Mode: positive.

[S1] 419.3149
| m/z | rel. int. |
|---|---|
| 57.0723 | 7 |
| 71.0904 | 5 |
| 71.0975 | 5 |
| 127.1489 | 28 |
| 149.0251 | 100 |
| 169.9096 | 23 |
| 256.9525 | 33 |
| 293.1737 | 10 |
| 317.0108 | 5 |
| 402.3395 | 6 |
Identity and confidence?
C26H43O4+; most likely C26H42O4 as [M+H]+. No structure assigned. Elutes at 6.7 min.

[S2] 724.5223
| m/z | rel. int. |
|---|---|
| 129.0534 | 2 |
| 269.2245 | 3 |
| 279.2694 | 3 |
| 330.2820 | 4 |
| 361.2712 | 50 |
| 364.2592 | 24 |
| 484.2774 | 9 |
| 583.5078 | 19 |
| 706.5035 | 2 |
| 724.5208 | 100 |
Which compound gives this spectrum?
Likely the lipid PE O-34:2 (C39H76NO7P, [M+Na]+). Another ion of the same compound would help confirm this. Confidence 0.72. Elutes at 6.7 min.
Annotated peaks: 724.5208 C39H76NNaO7P+ (precursor) | 583.5078 C37H68NaO3+ | 484.2774 C23H44NNaO6P+ | 361.2712 C21H38NaO3+ | 279.2694 C19H35O+

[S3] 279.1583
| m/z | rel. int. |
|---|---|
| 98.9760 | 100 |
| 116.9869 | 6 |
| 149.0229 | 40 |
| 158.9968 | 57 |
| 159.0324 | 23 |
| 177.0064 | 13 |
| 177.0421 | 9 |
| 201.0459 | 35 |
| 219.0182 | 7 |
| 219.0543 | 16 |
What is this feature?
Reads as calcium adduct ion (CaC10H27N2O4+). Confidence 0.73. Elutes at 7.5 min.

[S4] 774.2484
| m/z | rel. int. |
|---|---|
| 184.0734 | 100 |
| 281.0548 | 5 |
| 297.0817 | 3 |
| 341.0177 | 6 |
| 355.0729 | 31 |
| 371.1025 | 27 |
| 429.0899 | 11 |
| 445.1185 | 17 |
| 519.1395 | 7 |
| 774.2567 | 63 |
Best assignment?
Likely siloxane background ion. This scan alone may not settle the call. Confidence 0.93. Elutes at 7.5 min.

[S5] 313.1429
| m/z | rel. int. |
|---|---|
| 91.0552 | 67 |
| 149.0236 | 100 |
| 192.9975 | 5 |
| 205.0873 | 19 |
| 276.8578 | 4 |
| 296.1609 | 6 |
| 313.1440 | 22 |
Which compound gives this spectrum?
Likely Benzyl butyl phthalate, CCCCOC(=O)c1ccccc1C(=O)OCc1ccccc1 or a close isomer (C19H20O4, [M+H]+). Class: Benzene and substituted derivatives. Confidence 0.81. Elutes at 7.5 min.
Possible structures for C19H20O4 [M+H]+ (probability): Benzyl butyl phthalate, CCCCOC(=O)c1ccccc1C(=O)OCc1ccccc1: 0.45 | none of these: 0.55
Annotated peaks: 313.1440 C19H21O4+ (precursor) | 149.0236 C8H5O3+ | 91.0552 C7H7+

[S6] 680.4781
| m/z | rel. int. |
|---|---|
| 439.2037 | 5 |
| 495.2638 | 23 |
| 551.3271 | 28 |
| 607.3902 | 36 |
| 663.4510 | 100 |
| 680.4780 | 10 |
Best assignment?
Likely Tris(2,4-di-tert-butylphenyl)phosphate, CC(C)(C)c1ccc(OP(=O)(Oc2ccc(C(C)(C)C)cc2C(C)(C)C)Oc2ccc(C(C)(C)C)cc2C(C)(C)C)c(C(C)(C)C)c1 or a close isomer (C42H63O4P, [M+NH4]+). Confidence 0.78. Elutes at 7.7 min.
Possible structures for C42H63O4P [M+NH4]+ (probability): Tris(2,4-di-tert-butylphenyl)phosphate, CC(C)(C)c1ccc(OP(=O)(Oc2ccc(C(C)(C)C)cc2C(C)(C)C)Oc2ccc(C(C)(C)C)cc2C(C)(C)C)c(C(C)(C)C)c1: 0.39 | tris(3,5-ditert-butylphenyl) phosphate, CC(C)(C)c1cc(OP(=O)(Oc2cc(C(C)(C)C)cc(C(C)(C)C)c2)Oc2cc(C(C)(C)C)cc(C(C)(C)C)c2)cc(C(C)(C)C)c1: 0.04 | none of these: 0.57
Annotated peaks: 680.4780 C42H67NO4P+ (precursor) | 663.4510 C42H64O4P+ loss of NH3 | 607.3902 C38H56O4P+ loss of C4H11N | 551.3271 C34H48O4P+ | 495.2638 C30H40O4P+ | 439.2037 C26H32O4P+

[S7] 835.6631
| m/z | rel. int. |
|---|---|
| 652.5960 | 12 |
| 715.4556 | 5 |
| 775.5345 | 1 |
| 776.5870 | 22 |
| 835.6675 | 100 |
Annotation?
The ion is C47H93N2NaO6P+. This scan alone may not settle the call. Elutes at 7.8 min.

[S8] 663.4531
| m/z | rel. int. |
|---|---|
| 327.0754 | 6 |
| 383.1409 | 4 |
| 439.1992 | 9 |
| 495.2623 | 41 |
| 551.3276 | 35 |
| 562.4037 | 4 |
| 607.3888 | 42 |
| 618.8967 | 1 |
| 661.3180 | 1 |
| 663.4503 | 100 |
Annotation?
Best ion formula, uncertain: C42H64O4P+. This spectrum alone may not be enough to confirm it. Confidence 0.69. Elutes at 8.0 min.
Possible structures for C42H63O4P [M+H]+ (probability): Tris(2,4-di-tert-butylphenyl)phosphate, CC(C)(C)c1ccc(OP(=O)(Oc2ccc(C(C)(C)C)cc2C(C)(C)C)Oc2ccc(C(C)(C)C)cc2C(C)(C)C)c(C(C)(C)C)c1: 0.25 | tris(3,5-ditert-butylphenyl) phosphate, CC(C)(C)c1cc(OP(=O)(Oc2cc(C(C)(C)C)cc(C(C)(C)C)c2)Oc2cc(C(C)(C)C)cc(C(C)(C)C)c2)cc(C(C)(C)C)c1: 0.05 | tris(2,5-ditert-butylphenyl) phosphate, CC(C)(C)c1ccc(C(C)(C)C)c(OP(=O)(Oc2cc(C(C)(C)C)ccc2C(C)(C)C)Oc2cc(C(C)(C)C)ccc2C(C)(C)C)c1: 0.03 | tris(3,4-ditert-butylphenyl) phosphate, CC(C)(C)c1ccc(OP(=O)(Oc2ccc(C(C)(C)C)c(C(C)(C)C)c2)Oc2ccc(C(C)(C)C)c(C(C)(C)C)c2)cc1C(C)(C)C: 0.03 | tris(2,3-ditert-butylphenyl) phosphate, CC(C)(C)c1cccc(OP(=O)(Oc2cccc(C(C)(C)C)c2C(C)(C)C)Oc2cccc(C(C)(C)C)c2C(C)(C)C)c1C(C)(C)C: 0.03 | none of these: 0.61
Annotated peaks: 663.4503 C42H64O4P+ (precursor) | 607.3888 C38H56O4P+ loss of C4H8 | 551.3276 C34H48O4P+ | 383.1409 C22H24O4P+

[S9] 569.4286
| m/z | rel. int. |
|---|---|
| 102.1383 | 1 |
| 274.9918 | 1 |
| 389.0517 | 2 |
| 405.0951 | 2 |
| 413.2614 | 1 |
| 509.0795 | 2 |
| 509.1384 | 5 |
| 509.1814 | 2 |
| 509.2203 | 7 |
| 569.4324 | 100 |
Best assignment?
Best ion formula, uncertain: C35H62KO3+. Another ion of the same compound would help confirm this. Elutes at 8.3 min.

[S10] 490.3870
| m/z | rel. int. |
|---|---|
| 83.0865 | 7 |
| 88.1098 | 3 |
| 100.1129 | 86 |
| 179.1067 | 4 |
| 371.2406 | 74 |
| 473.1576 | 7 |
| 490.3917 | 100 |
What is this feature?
Best ion formula, uncertain: C30H52NO4+. This scan alone may not settle the call. Confidence 0.71. Elutes at 8.5 min.
Annotated peaks: 490.3917 C30H52NO4+ (precursor) | 179.1067 C11H15O2+ | 100.1129 C6H14N+ | 83.0865 C6H11+

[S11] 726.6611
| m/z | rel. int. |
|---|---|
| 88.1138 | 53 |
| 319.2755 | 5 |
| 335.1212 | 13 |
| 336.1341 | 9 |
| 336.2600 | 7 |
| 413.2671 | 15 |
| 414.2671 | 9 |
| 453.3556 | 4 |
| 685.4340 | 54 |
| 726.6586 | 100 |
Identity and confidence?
Best ion formula, uncertain: C44H88NO6+. This scan alone may not settle the call. Elutes at 8.8 min.

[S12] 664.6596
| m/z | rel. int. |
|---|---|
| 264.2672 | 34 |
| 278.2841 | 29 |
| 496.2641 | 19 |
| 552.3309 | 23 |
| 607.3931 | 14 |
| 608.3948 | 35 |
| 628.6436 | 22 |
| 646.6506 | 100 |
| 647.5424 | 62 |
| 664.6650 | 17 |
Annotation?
Likely the lipid Cer 43:1;O2 (C43H85NO3, [M+H]+). Elutes at 9.1 min.

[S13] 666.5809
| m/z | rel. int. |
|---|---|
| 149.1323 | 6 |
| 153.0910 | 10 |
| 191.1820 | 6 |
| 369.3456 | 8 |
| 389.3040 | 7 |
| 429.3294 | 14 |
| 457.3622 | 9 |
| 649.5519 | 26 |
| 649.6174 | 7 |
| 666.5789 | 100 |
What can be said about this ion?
C44H76NO3+; most likely C44H72O3 as [M+NH4]+. No structure assigned. Confidence 0.84. Elutes at 9.9 min.
Possible structures for C44H72O3 [M+NH4]+ (probability): CCCCCCCCCCCCCCCC(=O)Oc1cc2c(c(C)c1C)OC(C)(CCC=C(C)CCC=C(C)CCC=C(C)C)CC2 (in silico): 0.18 | none of these: 0.82
Annotated peaks: 666.5789 C44H76NO3+ (precursor) | 649.5519 C44H73O3+ loss of NH3 | 389.3040 C25H41O3+ | 153.0910 C9H13O2+ | 149.1323 C11H17+

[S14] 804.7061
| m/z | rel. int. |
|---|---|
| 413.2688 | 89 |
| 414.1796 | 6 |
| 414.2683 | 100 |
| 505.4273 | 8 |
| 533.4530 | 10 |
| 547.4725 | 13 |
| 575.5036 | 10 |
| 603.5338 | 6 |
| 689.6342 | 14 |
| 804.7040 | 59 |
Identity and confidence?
The ion is C50H94NO6+. Class: Glycerolipids. This scan alone may not settle the call. Confidence 0.94. Elutes at 9.9 min.
Annotated peaks: 804.7040 C50H94NO6+ (precursor) | 689.6342 C44H83NO4+• | 603.5338 C39H71O4+ | 575.5036 C37H67O4+ | 547.4725 C35H63O4+ | 505.4273 C32H57O4+ | 413.2688 C26H37O4+

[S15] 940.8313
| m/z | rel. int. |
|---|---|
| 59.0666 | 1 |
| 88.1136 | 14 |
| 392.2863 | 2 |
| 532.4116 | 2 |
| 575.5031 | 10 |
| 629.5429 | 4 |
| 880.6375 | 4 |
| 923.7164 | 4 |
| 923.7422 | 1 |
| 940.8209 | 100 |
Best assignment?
Best ion formula, uncertain: C60H110NO6+. Elutes at 10.1 min.

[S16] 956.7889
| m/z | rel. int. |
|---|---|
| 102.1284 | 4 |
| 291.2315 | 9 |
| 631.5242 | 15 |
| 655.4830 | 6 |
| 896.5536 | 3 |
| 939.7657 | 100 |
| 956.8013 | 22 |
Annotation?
C59H106NO8+; most likely C59H102O8 as [M+NH4]+. No structure assigned. Confidence 0.75. Elutes at 10.3 min.
Annotated peaks: 956.8013 C59H106NO8+ (precursor) | 939.7657 C59H103O8+ loss of NH3 | 291.2315 C19H31O2+

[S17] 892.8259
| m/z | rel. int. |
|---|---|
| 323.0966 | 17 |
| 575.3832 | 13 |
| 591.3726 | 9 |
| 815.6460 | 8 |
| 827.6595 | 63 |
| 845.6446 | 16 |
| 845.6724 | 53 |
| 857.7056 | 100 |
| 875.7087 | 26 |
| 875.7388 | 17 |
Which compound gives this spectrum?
The ion is C56H110NO6+. This scan alone may not settle the call. Some main peaks are unassigned, so the spectrum may be mixed. Elutes at 10.4 min.

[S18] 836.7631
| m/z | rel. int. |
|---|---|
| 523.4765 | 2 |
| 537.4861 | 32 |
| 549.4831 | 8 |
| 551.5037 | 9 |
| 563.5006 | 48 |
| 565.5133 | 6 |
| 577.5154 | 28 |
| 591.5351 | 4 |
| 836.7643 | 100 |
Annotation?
Best ion formula, uncertain: C52H100NO6+. Elutes at 10.5 min.

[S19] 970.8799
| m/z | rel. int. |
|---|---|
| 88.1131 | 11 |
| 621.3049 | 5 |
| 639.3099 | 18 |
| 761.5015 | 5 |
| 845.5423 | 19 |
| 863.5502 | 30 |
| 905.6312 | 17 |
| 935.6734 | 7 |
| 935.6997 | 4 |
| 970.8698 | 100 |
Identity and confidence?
Best ion formula, uncertain: C62H116NO6+. This scan alone may not settle the call. Elutes at 10.5 min.

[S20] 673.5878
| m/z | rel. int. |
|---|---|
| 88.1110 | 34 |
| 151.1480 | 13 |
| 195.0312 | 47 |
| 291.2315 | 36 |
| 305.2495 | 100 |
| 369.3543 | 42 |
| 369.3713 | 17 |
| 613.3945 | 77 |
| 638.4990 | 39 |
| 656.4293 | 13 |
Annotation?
Best ion formula, uncertain: C45H78NaO2+. This scan alone may not settle the call. Elutes at 10.7 min.

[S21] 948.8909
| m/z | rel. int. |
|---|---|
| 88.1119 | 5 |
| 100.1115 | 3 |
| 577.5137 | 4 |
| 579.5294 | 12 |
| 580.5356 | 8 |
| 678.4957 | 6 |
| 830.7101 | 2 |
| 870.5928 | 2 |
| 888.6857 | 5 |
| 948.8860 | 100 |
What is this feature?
Small ions: 100.1115 C6H14N+, 88.1119 C5H14N+. Elutes at 10.9 min.

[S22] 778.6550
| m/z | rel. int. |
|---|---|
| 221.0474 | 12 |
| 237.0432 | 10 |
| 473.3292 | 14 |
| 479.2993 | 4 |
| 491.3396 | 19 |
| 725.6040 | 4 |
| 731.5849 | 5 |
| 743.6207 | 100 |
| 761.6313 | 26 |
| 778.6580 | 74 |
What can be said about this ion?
Precursor loses NH3 to 761.6313, H2O + NH3 to 743.6207. Elutes at 11.3 min.

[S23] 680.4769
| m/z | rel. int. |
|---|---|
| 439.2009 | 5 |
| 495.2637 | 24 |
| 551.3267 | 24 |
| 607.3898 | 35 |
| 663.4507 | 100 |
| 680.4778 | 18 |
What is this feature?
Likely Tris(2,4-di-tert-butylphenyl)phosphate, CC(C)(C)c1ccc(OP(=O)(Oc2ccc(C(C)(C)C)cc2C(C)(C)C)Oc2ccc(C(C)(C)C)cc2C(C)(C)C)c(C(C)(C)C)c1 or a close isomer (C42H63O4P, [M+NH4]+). Class: Organic phosphoric acids and derivatives. Confidence 0.78. Elutes at 11.5 min.
Possible structures for C42H63O4P [M+NH4]+ (probability): Tris(2,4-di-tert-butylphenyl)phosphate, CC(C)(C)c1ccc(OP(=O)(Oc2ccc(C(C)(C)C)cc2C(C)(C)C)Oc2ccc(C(C)(C)C)cc2C(C)(C)C)c(C(C)(C)C)c1: 0.36 | tris(3,5-ditert-butylphenyl) phosphate, CC(C)(C)c1cc(OP(=O)(Oc2cc(C(C)(C)C)cc(C(C)(C)C)c2)Oc2cc(C(C)(C)C)cc(C(C)(C)C)c2)cc(C(C)(C)C)c1: 0.04 | none of these: 0.60
Annotated peaks: 680.4778 C42H67NO4P+ (precursor) | 663.4507 C42H64O4P+ loss of NH3 | 607.3898 C38H56O4P+ loss of C4H11N | 551.3267 C34H48O4P+ | 495.2637 C30H40O4P+ | 439.2009 C26H32O4P+

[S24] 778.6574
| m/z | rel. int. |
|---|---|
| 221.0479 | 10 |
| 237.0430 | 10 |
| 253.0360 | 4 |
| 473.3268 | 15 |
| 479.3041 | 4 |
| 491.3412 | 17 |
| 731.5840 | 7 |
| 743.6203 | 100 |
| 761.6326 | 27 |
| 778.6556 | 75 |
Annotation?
Precursor loses NH3 to 761.6326, H2O + NH3 to 743.6203. Elutes at 12.4 min.

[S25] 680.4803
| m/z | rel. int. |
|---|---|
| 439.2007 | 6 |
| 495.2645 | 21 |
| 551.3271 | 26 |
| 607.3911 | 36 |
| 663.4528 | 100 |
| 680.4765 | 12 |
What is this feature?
Likely Tris(2,4-di-tert-butylphenyl)phosphate, CC(C)(C)c1ccc(OP(=O)(Oc2ccc(C(C)(C)C)cc2C(C)(C)C)Oc2ccc(C(C)(C)C)cc2C(C)(C)C)c(C(C)(C)C)c1 or a close isomer (C42H63O4P, [M+NH4]+). Class: Organic phosphoric acids and derivatives. Confidence 0.78. Elutes at 12.6 min.
Possible structures for C42H63O4P [M+NH4]+ (probability): Tris(2,4-di-tert-butylphenyl)phosphate, CC(C)(C)c1ccc(OP(=O)(Oc2ccc(C(C)(C)C)cc2C(C)(C)C)Oc2ccc(C(C)(C)C)cc2C(C)(C)C)c(C(C)(C)C)c1: 0.36 | tris(3,5-ditert-butylphenyl) phosphate, CC(C)(C)c1cc(OP(=O)(Oc2cc(C(C)(C)C)cc(C(C)(C)C)c2)Oc2cc(C(C)(C)C)cc(C(C)(C)C)c2)cc(C(C)(C)C)c1: 0.04 | none of these: 0.60
Annotated peaks: 680.4765 C42H67NO4P+ (precursor) | 663.4528 C42H64O4P+ loss of NH3 | 607.3911 C38H56O4P+ loss of C4H11N | 551.3271 C34H48O4P+ | 495.2645 C30H40O4P+

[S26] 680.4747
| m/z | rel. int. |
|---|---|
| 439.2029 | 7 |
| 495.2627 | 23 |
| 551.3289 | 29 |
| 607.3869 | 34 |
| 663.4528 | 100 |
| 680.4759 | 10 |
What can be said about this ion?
Likely Tris(2,4-di-tert-butylphenyl)phosphate, CC(C)(C)c1ccc(OP(=O)(Oc2ccc(C(C)(C)C)cc2C(C)(C)C)Oc2ccc(C(C)(C)C)cc2C(C)(C)C)c(C(C)(C)C)c1 or a close isomer (C42H63O4P, [M+NH4]+). Class: Organic phosphoric acids and derivatives. Confidence 0.78. Elutes at 16.6 min.
Possible structures for C42H63O4P [M+NH4]+ (probability): Tris(2,4-di-tert-butylphenyl)phosphate, CC(C)(C)c1ccc(OP(=O)(Oc2ccc(C(C)(C)C)cc2C(C)(C)C)Oc2ccc(C(C)(C)C)cc2C(C)(C)C)c(C(C)(C)C)c1: 0.36 | tris(3,5-ditert-butylphenyl) phosphate, CC(C)(C)c1cc(OP(=O)(Oc2cc(C(C)(C)C)cc(C(C)(C)C)c2)Oc2cc(C(C)(C)C)cc(C(C)(C)C)c2)cc(C(C)(C)C)c1: 0.04 | none of these: 0.60
Annotated peaks: 680.4759 C42H67NO4P+ (precursor) | 663.4528 C42H64O4P+ loss of NH3 | 551.3289 C34H48O4P+ | 439.2029 C26H32O4P+

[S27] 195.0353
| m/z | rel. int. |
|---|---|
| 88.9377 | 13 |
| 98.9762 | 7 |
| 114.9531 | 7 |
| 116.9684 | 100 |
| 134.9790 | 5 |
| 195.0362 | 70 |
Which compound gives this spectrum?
Likely inorganic or metal-containing ion. Confidence 0.80. Elutes at 18.0 min.

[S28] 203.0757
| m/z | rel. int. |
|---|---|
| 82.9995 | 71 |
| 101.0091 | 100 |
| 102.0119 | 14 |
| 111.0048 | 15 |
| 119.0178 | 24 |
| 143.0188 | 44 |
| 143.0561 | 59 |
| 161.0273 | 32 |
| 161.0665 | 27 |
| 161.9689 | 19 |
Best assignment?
Precursor loses C2H2O to 161.0665, C2H4O2 to 143.0561. Elutes at 18.0 min.

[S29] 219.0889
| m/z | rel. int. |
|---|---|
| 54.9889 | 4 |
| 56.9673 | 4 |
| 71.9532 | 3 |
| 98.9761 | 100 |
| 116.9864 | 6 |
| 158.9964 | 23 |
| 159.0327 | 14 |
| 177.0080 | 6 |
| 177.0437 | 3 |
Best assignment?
Likely metal adduct ion. Confidence 0.71. Elutes at 18.0 min.

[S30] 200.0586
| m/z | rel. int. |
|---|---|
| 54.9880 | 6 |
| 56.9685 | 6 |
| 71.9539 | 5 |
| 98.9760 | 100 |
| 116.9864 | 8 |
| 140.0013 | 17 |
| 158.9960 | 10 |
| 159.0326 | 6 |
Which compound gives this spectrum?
Reads as calcium adduct ion (CaC7H14NO3+). Confidence 0.58. Elutes at 18.1 min.

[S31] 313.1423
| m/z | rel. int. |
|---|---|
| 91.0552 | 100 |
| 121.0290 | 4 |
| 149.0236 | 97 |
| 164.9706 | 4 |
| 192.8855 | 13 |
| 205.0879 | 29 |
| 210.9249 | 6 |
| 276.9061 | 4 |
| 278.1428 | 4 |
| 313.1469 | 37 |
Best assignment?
Likely Benzyl butyl phthalate, CCCCOC(=O)c1ccccc1C(=O)OCc1ccccc1 or a close isomer (C19H20O4, [M+H]+). This scan alone may not settle the call. Confidence 0.80. Elutes at 18.2 min.
Possible structures for C19H20O4 [M+H]+ (probability): Benzyl butyl phthalate, CCCCOC(=O)c1ccccc1C(=O)OCc1ccccc1: 0.80 | none of these: 0.20
Annotated peaks: 313.1469 C19H21O4+ (precursor) | 149.0236 C8H5O3+ | 121.0290 C7H5O2+ | 91.0552 C7H7+

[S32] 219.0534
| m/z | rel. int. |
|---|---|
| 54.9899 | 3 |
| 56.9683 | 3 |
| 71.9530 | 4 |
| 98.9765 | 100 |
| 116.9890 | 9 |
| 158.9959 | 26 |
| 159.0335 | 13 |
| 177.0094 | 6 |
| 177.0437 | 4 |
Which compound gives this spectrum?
Likely metal adduct ion. Confidence 0.60. Elutes at 18.2 min.

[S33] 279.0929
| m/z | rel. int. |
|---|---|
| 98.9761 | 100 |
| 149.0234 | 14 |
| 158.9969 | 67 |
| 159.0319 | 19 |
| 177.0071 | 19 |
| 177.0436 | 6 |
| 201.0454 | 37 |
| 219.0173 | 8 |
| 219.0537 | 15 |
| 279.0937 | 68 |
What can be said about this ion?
The ion is C18H16OP+. Some main peaks are unassigned, so the spectrum may be mixed. Elutes at 18.2 min.

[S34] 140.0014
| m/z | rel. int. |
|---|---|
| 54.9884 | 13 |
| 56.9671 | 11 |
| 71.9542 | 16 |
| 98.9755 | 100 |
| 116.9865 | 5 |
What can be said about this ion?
Likely inorganic or metal-containing ion. Confidence 0.80. Elutes at 18.3 min.

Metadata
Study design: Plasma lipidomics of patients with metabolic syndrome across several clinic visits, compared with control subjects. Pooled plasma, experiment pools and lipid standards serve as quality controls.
Sample: run type: pooled QC
Study: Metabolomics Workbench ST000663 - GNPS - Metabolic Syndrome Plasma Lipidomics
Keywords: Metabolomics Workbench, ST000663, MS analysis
